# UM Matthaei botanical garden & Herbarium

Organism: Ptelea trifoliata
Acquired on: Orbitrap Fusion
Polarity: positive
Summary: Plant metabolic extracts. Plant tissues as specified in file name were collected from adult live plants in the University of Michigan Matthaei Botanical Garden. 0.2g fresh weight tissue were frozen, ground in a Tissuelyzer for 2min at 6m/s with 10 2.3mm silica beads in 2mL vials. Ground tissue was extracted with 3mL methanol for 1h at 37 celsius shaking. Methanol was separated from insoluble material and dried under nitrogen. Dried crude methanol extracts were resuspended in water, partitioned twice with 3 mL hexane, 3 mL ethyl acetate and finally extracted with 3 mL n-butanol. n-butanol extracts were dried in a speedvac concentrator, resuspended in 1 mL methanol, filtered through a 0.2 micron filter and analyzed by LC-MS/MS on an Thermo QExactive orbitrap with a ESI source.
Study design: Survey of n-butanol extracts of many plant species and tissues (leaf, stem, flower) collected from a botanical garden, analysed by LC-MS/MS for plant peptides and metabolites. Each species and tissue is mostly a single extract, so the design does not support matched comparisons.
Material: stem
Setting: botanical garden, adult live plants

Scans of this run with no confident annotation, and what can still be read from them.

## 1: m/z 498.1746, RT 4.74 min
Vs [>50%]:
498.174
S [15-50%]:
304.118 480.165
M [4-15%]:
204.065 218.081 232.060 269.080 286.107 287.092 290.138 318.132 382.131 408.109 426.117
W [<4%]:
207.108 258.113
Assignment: C26H28NO9+; most likely C26H27NO9 as [M+H]+. No structure assigned.
Fragment ions: m/z 204.065 C11H10NO3+; m/z 218.081 C12H12NO3+; m/z 232.060 C12H10NO4+; m/z 258.113 C15H16NO3+; m/z 269.080 C16H13O4+; m/z 286.107 C16H16NO4+; m/z 287.092 C16H15O5+; m/z 290.138 C16H20NO4+; m/z 304.118 C16H18NO5+ (loss of C10H10O4); m/z 318.132 C17H20NO5+ (loss of C9H8O4); m/z 382.131 C21H20NO6+ (loss of C5H8O3); m/z 408.109 C22H18NO7+ (loss of C4H10O2); m/z 426.117 C22H20NO8+ (loss of C4H8O); m/z 480.165 C26H26NO8+ (loss of H2O); m/z 498.174 C26H28NO9+ precursor

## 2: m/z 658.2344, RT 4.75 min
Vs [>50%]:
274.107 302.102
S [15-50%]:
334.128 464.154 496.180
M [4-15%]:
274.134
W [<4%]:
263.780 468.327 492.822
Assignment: C29H40NO16+; most likely C29H39NO16 as [M+H]+. No structure assigned. Class: Prenol lipids.
Fragment ions: m/z 274.107 C15H16NO4+; m/z 302.102 C16H16NO5+; m/z 334.128 C17H20NO6+; m/z 464.154 C22H26NO10+ (loss of C7H14O6); m/z 496.180 C23H30NO11+ (loss of C6H10O5)

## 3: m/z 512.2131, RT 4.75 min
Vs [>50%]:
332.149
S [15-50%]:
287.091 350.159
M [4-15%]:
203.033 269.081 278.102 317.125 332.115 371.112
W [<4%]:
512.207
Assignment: C24H34NO11+; most likely C24H33NO11 as [M+H]+. No structure assigned.
Fragment ions: m/z 269.081 C16H13O4+; m/z 278.102 C14H16NO5+; m/z 287.091 C16H15O5+; m/z 317.125 C14H21O8+ (loss of C10H13NO3); m/z 332.115 C17H18NO6+ (loss of C7H16O5); m/z 332.149 C18H22NO5+ (loss of C6H12O6); m/z 350.159 C18H24NO6+ (loss of C6H10O5)

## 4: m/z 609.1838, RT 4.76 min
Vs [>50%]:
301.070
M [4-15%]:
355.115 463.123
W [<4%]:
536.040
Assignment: Tentative composition C28H33O15+.
Possible structures for C28H32O15 [M+H]+ (probability): Diosmin, COc1ccc(-c2cc(=O)c3c(O)cc(OC4OC(COC5OC(C)C(O)C(O)C5O)C(O)C(O)C4O)cc3o2)cc1O 30%; none of these 70%
Fragment ions: m/z 301.070 C16H13O6+; m/z 463.123 C22H23O11+ (loss of C6H10O4)

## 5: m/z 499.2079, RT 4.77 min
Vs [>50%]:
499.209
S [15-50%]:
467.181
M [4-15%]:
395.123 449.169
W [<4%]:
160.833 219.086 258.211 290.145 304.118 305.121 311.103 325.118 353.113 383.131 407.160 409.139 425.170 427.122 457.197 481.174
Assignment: Mass differences fit CH4O to 467.181, C2H2O to 457.197. Candidate ion formulas, none certain: C26H31N2O8+ (81% of fragment height).

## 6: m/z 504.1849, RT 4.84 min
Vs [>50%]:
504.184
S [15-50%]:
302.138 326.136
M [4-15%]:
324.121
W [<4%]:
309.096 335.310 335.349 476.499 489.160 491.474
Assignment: C23H31NNaO10+; most likely C23H31NO10 as [M+Na]+. No structure assigned.
Fragment ions: m/z 324.121 C17H19NNaO4+ (loss of C6H12O6); m/z 326.136 C17H21NNaO4+ (loss of C6H10O6); m/z 504.184 C23H31NNaO10+ precursor

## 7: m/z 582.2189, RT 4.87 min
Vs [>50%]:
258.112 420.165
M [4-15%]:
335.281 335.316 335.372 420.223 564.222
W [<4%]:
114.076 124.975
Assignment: The ion is C27H36NO13+. A better scan would help confirm this.
Fragment ions: m/z 258.112 C15H16NO3+; m/z 420.165 C21H26NO8+ (loss of C6H10O5)

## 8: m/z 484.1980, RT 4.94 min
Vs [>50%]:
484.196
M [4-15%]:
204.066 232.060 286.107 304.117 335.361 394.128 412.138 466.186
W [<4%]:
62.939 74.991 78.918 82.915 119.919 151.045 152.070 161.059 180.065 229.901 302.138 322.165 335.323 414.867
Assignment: Mass differences fit H2O to 466.186. Candidate ion formulas, none certain: C26H30NO8+ (73% of fragment height). Under C26H30NO8+: assigned ions: 466.186 C26H28NO7+, 412.138 C22H22NO7+, 394.128 C22H20NO6+, 322.165 C17H24NO5+, 304.117 C16H18NO5+, 302.138 C17H20NO4+, 286.107 C16H16NO4+, 232.060 C12H10NO4+, 204.066 C11H10NO3+, 180.065 C9H10NO3+, 161.059 C10H9O2+, 152.070 C8H10NO2+.

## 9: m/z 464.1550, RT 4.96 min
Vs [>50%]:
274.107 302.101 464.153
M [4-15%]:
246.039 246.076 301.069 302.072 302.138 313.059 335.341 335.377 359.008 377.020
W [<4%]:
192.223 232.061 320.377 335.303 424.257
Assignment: Tentative composition C22H26NO10+.
Fragment ions: m/z 232.061 C12H10NO4+; m/z 246.039 C12H8NO5+; m/z 246.076 C13H12NO4+; m/z 274.107 C15H16NO4+ (loss of C7H10O6); m/z 302.101 C16H16NO5+ (loss of C6H10O5); m/z 302.138 C17H20NO4+ (loss of C5H6O6); m/z 464.153 C22H26NO10+ precursor

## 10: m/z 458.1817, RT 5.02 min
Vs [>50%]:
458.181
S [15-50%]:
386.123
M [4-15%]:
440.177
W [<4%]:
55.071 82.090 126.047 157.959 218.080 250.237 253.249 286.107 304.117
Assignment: C24H28NO8+; most likely C24H27NO8 as [M+H]+. No structure assigned. A better scan would help confirm this.
Fragment ions: m/z 218.080 C12H12NO3+; m/z 286.107 C16H16NO4+ (loss of C8H12O4); m/z 304.117 C16H18NO5+ (loss of C8H10O3); m/z 386.123 C20H20NO7+ (loss of C4H8O); m/z 458.181 C24H28NO8+ precursor

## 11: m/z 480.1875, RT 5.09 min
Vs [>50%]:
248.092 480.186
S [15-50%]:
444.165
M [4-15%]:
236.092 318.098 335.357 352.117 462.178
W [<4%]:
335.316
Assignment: Mass differences fit H2O to 462.178, 2 H2O to 444.165. Candidate ion formulas, none certain: C23H30NO10+ (83% of fragment height). Under C23H30NO10+: fragments: 462.178 C23H28NO9+, 444.165 C23H26NO8+, 352.117 C20H18NO5+, 318.098 C16H16NO6+, 248.092 C13H14NO4+, 236.092 C12H14NO4+.

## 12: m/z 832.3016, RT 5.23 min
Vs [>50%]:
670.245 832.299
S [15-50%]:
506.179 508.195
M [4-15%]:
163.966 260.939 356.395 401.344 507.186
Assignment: Tentative composition C38H51NNaO18+. Another ion of the same compound would help confirm this.
Fragment ions: m/z 401.344 C27H45O2+; m/z 508.195 C26H31NNaO8+; m/z 832.299 C38H51NNaO18+ precursor

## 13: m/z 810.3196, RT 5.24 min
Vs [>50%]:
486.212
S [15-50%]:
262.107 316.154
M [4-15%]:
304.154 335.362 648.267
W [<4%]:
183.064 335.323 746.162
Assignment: C38H52NO18+; most likely C38H51NO18 as [M+H]+. No structure assigned. A better scan would help confirm this.
Fragment ions: m/z 262.107 C14H16NO4+; m/z 304.154 C17H22NO4+; m/z 316.154 C18H22NO4+; m/z 486.212 C26H32NO8+; m/z 648.267 C32H42NO13+ (loss of C6H10O5)

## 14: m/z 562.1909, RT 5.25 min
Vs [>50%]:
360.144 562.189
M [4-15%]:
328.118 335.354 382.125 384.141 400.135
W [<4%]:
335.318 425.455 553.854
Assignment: Tentative composition C27H32NO12+. Another ion of the same compound would help confirm this.
Fragment ions: m/z 328.118 C18H18NO5+; m/z 360.144 C19H22NO6+; m/z 562.189 C27H32NO12+ precursor

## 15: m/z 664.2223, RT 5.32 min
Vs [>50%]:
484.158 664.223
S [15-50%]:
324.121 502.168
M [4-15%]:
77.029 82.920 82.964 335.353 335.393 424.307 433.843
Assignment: Tentative composition C29H39NNaO15+. Another ion of the same compound would help confirm this.
Fragment ions: m/z 324.121 C17H19NNaO4+; m/z 484.158 C23H27NNaO9+ (loss of C6H12O6); m/z 502.168 C23H29NNaO10+ (loss of C6H10O5); m/z 664.223 C29H39NNaO15+ precursor

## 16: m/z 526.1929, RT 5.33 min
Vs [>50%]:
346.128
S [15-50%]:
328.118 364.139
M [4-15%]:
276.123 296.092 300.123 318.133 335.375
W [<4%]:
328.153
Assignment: C24H32NO12+; most likely C24H31NO12 as [M+H]+. No structure assigned.
Fragment ions: m/z 276.123 C15H18NO4+; m/z 300.123 C17H18NO4+; m/z 318.133 C17H20NO5+; m/z 328.118 C18H18NO5+ (loss of C6H14O7); m/z 346.128 C18H20NO6+ (loss of C6H12O6); m/z 364.139 C18H22NO7+ (loss of C6H10O5)
